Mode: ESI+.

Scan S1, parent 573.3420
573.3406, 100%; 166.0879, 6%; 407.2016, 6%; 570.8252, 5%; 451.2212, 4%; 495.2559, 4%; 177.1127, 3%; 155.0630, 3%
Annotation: Tentative composition C31H50NaO8+. Another ion of the same compound would help confirm this. RT = 480 s

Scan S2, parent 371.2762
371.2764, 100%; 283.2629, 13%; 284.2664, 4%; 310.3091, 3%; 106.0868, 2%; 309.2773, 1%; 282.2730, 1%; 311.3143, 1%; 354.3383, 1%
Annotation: Small ions: 106.0868 C4H12NO2+. Formula: undetermined. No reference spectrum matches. RT = 483 s

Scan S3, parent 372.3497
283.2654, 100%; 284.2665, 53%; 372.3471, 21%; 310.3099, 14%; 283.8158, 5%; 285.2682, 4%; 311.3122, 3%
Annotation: C22H46NO3+; most likely C22H45NO3 as [M+H]+. No structure assigned. Estimated probability 0.81. RT = 486 s.
Structure candidates for C22H46NO3 [M]+, most likely first: 2-hexadecanoyloxyethyl-(2-hydroxyethyl)-dimethylazanium, CCCCCCCCCCCCCCCC(=O)OCC[N+](C)(C)CCO, p=11%; not listed, p=89%
Annotated peaks: 283.2654 = C18H35O2+ (loss of C4H11NO); 310.3099 = C20H40NO+ (loss of C2H6O2); 372.3471 = precursor

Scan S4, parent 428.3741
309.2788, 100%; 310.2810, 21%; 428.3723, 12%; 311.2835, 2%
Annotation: [M]+ of C25H50NO4; a weak lead is CCCCCCCCC=CCCCCCCCC(=O)OCC[N+](C)(CCO)CCO or something close to it. Estimated probability 0.59. RT = 487 s.
Structure candidates for C25H50NO4 [M]+, most likely first: CCCCCCCCC=CCCCCCCCC(=O)OCC[N+](C)(CCO)CCO, p=59%; not listed, p=41%
Annotated peaks: 309.2788 = C20H37O2+; 428.3723 = precursor

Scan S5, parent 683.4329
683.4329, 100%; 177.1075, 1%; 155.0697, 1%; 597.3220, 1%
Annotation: Tentative composition C37H63O11+. A better scan would help confirm this. Estimated probability 0.85. RT = 489 s.
Annotated peaks: 155.0697 = C8H11O3+; 597.3220 = C31H49O11+ (loss of C6H14); 683.4329 = precursor

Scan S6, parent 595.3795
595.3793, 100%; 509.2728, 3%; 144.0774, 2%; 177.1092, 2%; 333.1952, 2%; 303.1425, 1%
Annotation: Tentative composition C33H55O9+. A better scan would help confirm this. Estimated probability 0.83. RT = 489 s.
Structure candidates for C33H54O9 [M+H]+, most likely first: CC(C)CCC(O)C(C)C1C(OC2OC(CO)C(O)C(O)C2O)CC2C3CC=C4CC(O)CCC4(C)C3CC(=O)C21C, p=16%; not listed, p=84%
Annotated peaks: 303.1425 = C14H23O7+; 509.2728 = C27H41O9+ (loss of C6H14); 595.3793 = precursor

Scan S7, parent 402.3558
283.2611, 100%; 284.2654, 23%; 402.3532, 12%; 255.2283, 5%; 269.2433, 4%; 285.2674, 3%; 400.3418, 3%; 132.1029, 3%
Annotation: [M]+ of C23H48NO4; probably 2-hexadecanoyloxyethyl-bis(2-hydroxyethyl)-methylazanium, CCCCCCCCCCCCCCCC(=O)OCC[N+](C)(CCO)CCO or a near isomer. Estimated probability 0.70. RT = 490 s.
Structure candidates, most likely first: 2-hexadecanoyloxyethyl-bis(2-hydroxyethyl)-methylazanium, CCCCCCCCCCCCCCCC(=O)OCC[N+](C)(CCO)CCO as [M]+, p=70%; 2-[2-[2-(methylamino)ethoxy]ethoxy]ethyl hexadecanoate, CCCCCCCCCCCCCCCC(=O)OCCOCCOCCNC as [M+H]+, p=3%; not listed, p=27%
Annotated peaks: 283.2611 = C18H35O2+; 402.3532 = precursor

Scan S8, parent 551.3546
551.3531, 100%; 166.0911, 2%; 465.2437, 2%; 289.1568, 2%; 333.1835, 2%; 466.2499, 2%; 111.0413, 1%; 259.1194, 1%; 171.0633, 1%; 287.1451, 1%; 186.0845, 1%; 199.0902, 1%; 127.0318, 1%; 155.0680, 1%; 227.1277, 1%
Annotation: C29H52NaO8+; most likely C29H52O8 as [M+Na]+. No structure assigned. A better scan would help confirm this. Estimated probability 0.73. RT = 491 s.
Structure candidates for C29H52O8 [M+Na]+, most likely first: CCCCCCC(C)(C)c1ccc(OCCOCCOCCOCCOCCOCCOCCO)cc1, p=33%; not listed, p=67%
Annotated peaks: 111.0413 = C4H8NaO2+; 155.0680 = C6H12NaO3+; 259.1194 = C12H19O6+; 465.2437 = C23H38NaO8+ (loss of C6H14); 551.3531 = precursor

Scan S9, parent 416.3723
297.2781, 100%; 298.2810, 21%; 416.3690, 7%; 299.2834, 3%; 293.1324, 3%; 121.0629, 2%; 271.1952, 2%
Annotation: Tentative composition C24H50NO4+. A better scan would help confirm this. Estimated probability 0.68. RT = 497 s.
Annotated peaks: 297.2781 = C19H37O2+; 416.3690 = precursor

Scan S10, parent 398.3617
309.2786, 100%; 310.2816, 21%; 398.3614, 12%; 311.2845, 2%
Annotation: [M]+ of C24H48NO3; a weak lead is CCCCCCCCC=CCCCCCCCC(=O)OCC[N+](C)(C)CCO or something close to it. Likely class: Fatty Acyls. Estimated probability 0.58. RT = 498 s.
Structure candidates for C24H48NO3 [M]+, most likely first: CCCCCCCCC=CCCCCCCCC(=O)OCC[N+](C)(C)CCO, p=58%; not listed, p=42%
Annotated peaks: 309.2786 = C20H37O2+ (loss of C4H11NO); 398.3614 = precursor

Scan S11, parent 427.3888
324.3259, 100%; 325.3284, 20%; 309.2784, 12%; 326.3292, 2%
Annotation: [M+H]+ of C25H50N2O3; a weak lead is carboxymethyl-dimethyl-[3-(octadecanoylamino)propyl]azanium, CCCCCCCCCCCCCCCCCC(=O)NCCC[N+](C)(C)CC(=O)[O-] or something close to it. Estimated probability 0.69. RT = 501 s.
Structure candidates for C25H50N2O3 [M+H]+, most likely first: carboxymethyl-dimethyl-[3-(octadecanoylamino)propyl]azanium, CCCCCCCCCCCCCCCCCC(=O)NCCC[N+](C)(C)CC(=O)[O-], p=69%; CC(C)CCCCCCCCCCCCCCC(=O)NCCC[N+](C)(C)CC(=O)[O-], p=6%; not listed, p=25%
Annotated peaks: 309.2784 = C20H37O2+; 324.3259 = C21H42NO+

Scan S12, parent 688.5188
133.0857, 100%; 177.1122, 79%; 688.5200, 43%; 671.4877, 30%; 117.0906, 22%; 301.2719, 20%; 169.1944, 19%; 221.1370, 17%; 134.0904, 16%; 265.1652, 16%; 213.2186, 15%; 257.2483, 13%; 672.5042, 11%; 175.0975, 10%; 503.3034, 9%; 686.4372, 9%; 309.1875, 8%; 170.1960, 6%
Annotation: [M+NH4]+ of C34H70O12; a weak lead is CCCCCCCCCCCCOCCOCCOCCOCCOCCOCCOCCOCCOCCOCCOCCO or something close to it. Likely class: Organooxygen compounds. Estimated probability 0.60. RT = 502 s.
Structure candidates for C34H70O12 [M+NH4]+, most likely first: CCCCCCCCCCCCOCCOCCOCCOCCOCCOCCOCCOCCOCCOCCOCCO, p=60%; not listed, p=40%
Annotated peaks: 117.0906 = C6H13O2+; 169.1944 = C12H25+; 175.0975 = C8H15O4+; 213.2186 = C14H29O+; 221.1370 = C10H21O5+; 257.2483 = C16H33O2+; 265.1652 = C12H25O6+; 301.2719 = C18H37O3+; 503.3034 = C22H47O12+; 671.4877 = C34H71O12+ (loss of NH3); 688.5200 = precursor

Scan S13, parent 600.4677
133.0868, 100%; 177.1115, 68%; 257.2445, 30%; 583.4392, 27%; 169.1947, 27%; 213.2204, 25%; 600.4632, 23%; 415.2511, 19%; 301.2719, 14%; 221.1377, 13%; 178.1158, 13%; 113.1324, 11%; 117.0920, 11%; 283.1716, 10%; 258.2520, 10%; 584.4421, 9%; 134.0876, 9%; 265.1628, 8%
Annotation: [M+NH4]+ of C30H62O10; a weak lead is Polidocanol, CCCCCCCCCCCCOCCOCCOCCOCCOCCOCCOCCOCCOCCO or something close to it. Likely class: Organooxygen compounds. Estimated probability 0.58. RT = 504 s.
Structure candidates for C30H62O10 [M+NH4]+, most likely first: Polidocanol, CCCCCCCCCCCCOCCOCCOCCOCCOCCOCCOCCOCCOCCO, p=58%; not listed, p=42%
Annotated peaks: 113.1324 = C8H17+; 117.0920 = C6H13O2+; 169.1947 = C12H25+; 213.2204 = C14H29O+; 221.1377 = C10H21O5+; 257.2445 = C16H33O2+; 265.1628 = C12H25O6+; 301.2719 = C18H37O3+; 415.2511 = C18H39O10+; 583.4392 = C30H63O10+ (loss of NH3); 600.4632 = precursor

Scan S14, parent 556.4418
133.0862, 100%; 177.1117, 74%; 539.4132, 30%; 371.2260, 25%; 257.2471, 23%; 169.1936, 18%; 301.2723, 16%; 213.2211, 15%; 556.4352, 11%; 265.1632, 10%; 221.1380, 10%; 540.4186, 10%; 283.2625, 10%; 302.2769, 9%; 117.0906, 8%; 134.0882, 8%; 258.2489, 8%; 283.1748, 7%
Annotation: [M+NH4]+ of C28H58O9; a weak lead is Octaethylene glycol monododecyl ether, CCCCCCCCCCCCOCCOCCOCCOCCOCCOCCOCCOCCO or something close to it. Likely class: Organooxygen compounds. Estimated probability 0.60. RT = 506 s.
Structure candidates for C28H58O9 [M+NH4]+, most likely first: Octaethylene glycol monododecyl ether, CCCCCCCCCCCCOCCOCCOCCOCCOCCOCCOCCOCCO, p=60%; not listed, p=40%
Annotated peaks: 117.0906 = C6H13O2+; 169.1936 = C12H25+; 213.2211 = C14H29O+; 221.1380 = C10H21O5+; 257.2471 = C16H33O2+; 265.1632 = C12H25O6+; 283.1748 = C12H27O7+; 283.2625 = C18H35O2+; 301.2723 = C18H37O3+; 371.2260 = C16H35O9+; 539.4132 = C28H59O9+ (loss of NH3); 556.4352 = precursor

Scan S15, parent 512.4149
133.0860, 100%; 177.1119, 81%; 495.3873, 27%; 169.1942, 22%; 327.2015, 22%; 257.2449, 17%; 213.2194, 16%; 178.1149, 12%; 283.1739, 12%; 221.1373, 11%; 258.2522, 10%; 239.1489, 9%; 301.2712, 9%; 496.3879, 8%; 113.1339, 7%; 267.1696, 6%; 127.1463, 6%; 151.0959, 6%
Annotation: [M+NH4]+ of C26H54O8; a weak lead is Dodecylheptaglycol, CCCCCCCCCCCCOCCOCCOCCOCCOCCOCCOCCO or something close to it. Likely class: Organooxygen compounds. Estimated probability 0.64. RT = 507 s.
Structure candidates for C26H54O8 [M+NH4]+, most likely first: Dodecylheptaglycol, CCCCCCCCCCCCOCCOCCOCCOCCOCCOCCOCCO, p=64%; not listed, p=36%
Annotated peaks: 113.1339 = C8H17+; 127.1463 = C9H19+; 151.0959 = C6H15O4+; 169.1942 = C12H25+; 213.2194 = C14H29O+; 221.1373 = C10H21O5+; 239.1489 = C10H23O6+; 257.2449 = C16H33O2+; 283.1739 = C12H27O7+; 327.2015 = C14H31O8+; 495.3873 = C26H55O8+ (loss of NH3)

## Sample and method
Species named by the depositors: Homo sapiens
Mass spectrometer: maXis
Preparation in this study: Dust extracts analysed by reversed-phase LC on a Bruker maXis QTOF, positive mode data-dependent MS/MS, m/z 50-2000, 16 min gradient.
Health: no asthma
Material: child mattress dust
Title: Mattress Dust
Tags: asthma
